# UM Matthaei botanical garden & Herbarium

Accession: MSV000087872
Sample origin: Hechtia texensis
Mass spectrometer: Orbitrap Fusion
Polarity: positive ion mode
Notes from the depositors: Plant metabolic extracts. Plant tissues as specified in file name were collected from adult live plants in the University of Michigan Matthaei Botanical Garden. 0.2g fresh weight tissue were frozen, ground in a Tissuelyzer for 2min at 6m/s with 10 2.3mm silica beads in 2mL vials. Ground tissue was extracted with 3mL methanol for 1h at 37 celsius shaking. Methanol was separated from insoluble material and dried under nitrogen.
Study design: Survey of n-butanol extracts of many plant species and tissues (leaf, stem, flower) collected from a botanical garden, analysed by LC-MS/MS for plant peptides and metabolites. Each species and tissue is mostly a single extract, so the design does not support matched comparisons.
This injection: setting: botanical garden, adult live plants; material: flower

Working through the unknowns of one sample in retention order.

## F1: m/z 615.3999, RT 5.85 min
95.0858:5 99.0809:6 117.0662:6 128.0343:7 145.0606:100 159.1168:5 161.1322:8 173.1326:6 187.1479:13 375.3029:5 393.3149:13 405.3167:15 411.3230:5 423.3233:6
Ion formula probably C35H55N2O7+. (p = 0.68).
Assigned peaks: 423.3233 = C24H43N2O4+ loss of C11H12O3; 411.3230 = C23H43N2O4+; 405.3167 = C29H41O+; 393.3149 = C28H41O+; 375.3029 = C23H39N2O2+; 187.1479 = C14H19+; 173.1326 = C13H17+; 161.1322 = C12H17+; 159.1168 = C12H15+; 145.0606 = C5H9N2O3+; 128.0343 = C5H6NO3+; 117.0662 = C4H9N2O2+; 99.0809 = C6H11O+; 95.0858 = C7H11+

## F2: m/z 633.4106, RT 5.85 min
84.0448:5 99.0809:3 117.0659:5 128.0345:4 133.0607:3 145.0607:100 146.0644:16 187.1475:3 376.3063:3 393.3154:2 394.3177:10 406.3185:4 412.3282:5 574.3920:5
By mass alone: 145.0607 C5H9N2O3+, 117.0659 C4H9N2O2+. No formula scored well. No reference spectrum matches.

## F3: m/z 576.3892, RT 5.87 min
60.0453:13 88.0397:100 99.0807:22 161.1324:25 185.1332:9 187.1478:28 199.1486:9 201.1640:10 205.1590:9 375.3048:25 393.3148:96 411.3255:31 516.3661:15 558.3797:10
C33H54NO7+; most likely C33H53NO7 as [M+H]+. No structure assigned. (p = 0.84).
Assigned peaks: 558.3797 = C33H52NO6+ loss of H2O; 411.3255 = C28H43O2+ loss of C5H11NO5; 393.3148 = C28H41O+ loss of C5H13NO6; 205.1590 = C14H21O+; 201.1640 = C15H21+; 199.1486 = C15H19+; 187.1478 = C14H19+; 185.1332 = C14H17+; 161.1324 = C12H17+; 99.0807 = C6H11O+; 88.0397 = C3H6NO2+; 60.0453 = C2H6NO+

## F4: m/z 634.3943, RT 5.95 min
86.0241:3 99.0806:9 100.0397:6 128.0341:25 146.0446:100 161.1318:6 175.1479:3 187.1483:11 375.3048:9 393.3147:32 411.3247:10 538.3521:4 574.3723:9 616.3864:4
Tentative formulas, best first: C35H56NO9+ 0.87. Under C35H56NO9+: peaks explained: 616.3864 C35H54NO8+, 574.3723 C33H52NO7+, 411.3247 C28H43O2+, 393.3147 C28H41O+, 375.3048 C28H39+, 187.1483 C14H19+, 161.1318 C12H17+, 146.0446 C5H8NO4+, 128.0341 C5H6NO3+, 100.0397 C4H6NO2+, 99.0806 C6H11O+. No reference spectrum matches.

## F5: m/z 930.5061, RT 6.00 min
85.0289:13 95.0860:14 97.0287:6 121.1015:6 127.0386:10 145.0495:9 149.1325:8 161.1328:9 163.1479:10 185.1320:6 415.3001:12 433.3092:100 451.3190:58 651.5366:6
Ion formula probably C46H76NO18+. (p = 0.71).
Assigned peaks: 451.3190 = C30H43O3+; 433.3092 = C30H41O2+; 415.3001 = C30H39O+; 185.1320 = C14H17+; 163.1479 = C12H19+; 161.1328 = C12H17+; 149.1325 = C11H17+; 145.0495 = C6H9O4+; 121.1015 = C9H13+; 97.0287 = C5H5O2+; 95.0860 = C7H11+; 85.0289 = C4H5O2+

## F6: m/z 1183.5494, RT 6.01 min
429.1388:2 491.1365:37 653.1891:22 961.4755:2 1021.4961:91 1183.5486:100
C56H88NaO25+; most likely C56H88O25 as [M+Na]+. No structure assigned. This ion alone may not settle the call. (p = 0.89).
Assigned peaks: 1183.5486 = C56H88NaO25+ (precursor); 1021.4961 = C50H78NaO20+ loss of C6H10O5

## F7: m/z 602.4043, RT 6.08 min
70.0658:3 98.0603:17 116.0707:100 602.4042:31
Ion formula probably C35H56NO7+. (p = 0.54).
Assigned peaks: 602.4042 = C35H56NO7+ (precursor); 116.0707 = C5H10NO2+; 98.0603 = C5H8NO+

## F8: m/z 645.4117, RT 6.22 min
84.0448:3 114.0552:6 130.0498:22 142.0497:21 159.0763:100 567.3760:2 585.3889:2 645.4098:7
By mass alone: 159.0763 C6H11N2O3+, 142.0497 C6H8NO3+, 130.0498 C5H8NO3+, 114.0552 C5H8NO2+. Tentative formulas, best first: C36H57N2O8+ 0.30. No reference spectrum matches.

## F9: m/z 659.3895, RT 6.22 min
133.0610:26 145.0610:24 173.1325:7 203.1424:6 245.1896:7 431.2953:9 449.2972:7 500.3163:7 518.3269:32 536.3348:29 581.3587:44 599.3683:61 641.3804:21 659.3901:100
Precursor loses H2O to 641.3804, C2H4O2 to 599.3683. By mass alone: 173.1325 C13H17+, 145.0610 C5H9N2O3+. Tentative formulas, best first: C36H55N2O9+ 0.39. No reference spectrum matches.

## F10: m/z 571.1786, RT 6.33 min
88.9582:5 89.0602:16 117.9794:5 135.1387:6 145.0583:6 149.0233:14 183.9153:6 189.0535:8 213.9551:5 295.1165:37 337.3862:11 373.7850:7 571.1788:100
Ion formula probably C27H32NaO12+. (p = 0.86).
Assigned peaks: 571.1788 = C27H32NaO12+ (precursor); 149.0233 = C8H5O3+; 89.0602 = C4H9O2+

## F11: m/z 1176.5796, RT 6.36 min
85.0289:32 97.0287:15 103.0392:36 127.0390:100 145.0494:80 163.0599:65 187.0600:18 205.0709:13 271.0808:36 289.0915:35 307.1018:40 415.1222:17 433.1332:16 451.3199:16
C56H90NO25+; most likely C56H86O25 as [M+NH4]+. No structure assigned. (p = 0.84).
Assigned peaks: 451.3199 = C30H43O3+; 433.1332 = C18H25O12+; 415.1222 = C18H23O11+; 307.1018 = C12H19O9+; 289.0915 = C12H17O8+; 271.0808 = C12H15O7+; 205.0709 = C8H13O6+; 187.0600 = C8H11O5+; 163.0599 = C6H11O5+; 145.0494 = C6H9O4+; 103.0392 = C4H7O3+; 97.0287 = C5H5O2+; 85.0289 = C4H5O2+

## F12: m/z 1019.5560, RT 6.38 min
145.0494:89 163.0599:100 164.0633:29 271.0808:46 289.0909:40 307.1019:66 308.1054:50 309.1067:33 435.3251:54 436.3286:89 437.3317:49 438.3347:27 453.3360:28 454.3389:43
Ion formula probably C50H84NO20+. The selected precursor is its M+1 isotope peak. (p = 0.83)

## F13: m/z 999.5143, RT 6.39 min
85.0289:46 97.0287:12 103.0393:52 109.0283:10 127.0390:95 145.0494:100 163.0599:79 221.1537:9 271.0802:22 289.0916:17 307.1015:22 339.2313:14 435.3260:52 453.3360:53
C50H79O20+; most likely C50H78O20 as [M+H]+. No structure assigned. Likely class: Prenol lipids. (p = 0.75).
Assigned peaks: 453.3360 = C30H45O3+; 435.3260 = C30H43O2+; 339.2313 = C23H31O2+; 307.1015 = C12H19O9+; 289.0916 = C12H17O8+; 271.0802 = C12H15O7+; 221.1537 = C14H21O2+; 163.0599 = C6H11O5+; 145.0494 = C6H9O4+; 109.0283 = C6H5O2+; 103.0393 = C4H7O3+; 97.0287 = C5H5O2+; 85.0289 = C4H5O2+

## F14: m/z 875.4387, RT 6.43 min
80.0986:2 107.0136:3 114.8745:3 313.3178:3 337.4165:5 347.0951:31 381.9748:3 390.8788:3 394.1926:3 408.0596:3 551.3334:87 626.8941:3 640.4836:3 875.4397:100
Ion formula probably C44H68NaO16+. Likely class: Prenol lipids. (p = 0.83).
Assigned peaks: 875.4397 = C44H68NaO16+ (precursor); 551.3334 = C32H48NaO6+; 347.0951 = C12H20NaO10+
Chance of each structure for C44H68O16 [M+Na]+: Rivaloside A, CC(=O)OC1CC2(C)C(CCC3(C)C2CC=C2C4C(=O)C(C)(C)CCC4(C(=O)OC4OC(COC5OC(CO)C(O)C(O)C5O)C(O)C(O)C4O)CCC23C)C(C)(C)C1O: 0.35; none of these: 0.65

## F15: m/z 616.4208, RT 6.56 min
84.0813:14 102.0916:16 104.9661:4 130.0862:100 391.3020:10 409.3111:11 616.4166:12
Ion formula probably C36H58NO7+. This ion alone may not settle the call. (p = 0.54).
Assigned peaks: 616.4166 = C36H58NO7+ (precursor); 409.3111 = C28H41O2+; 391.3020 = C28H39O+
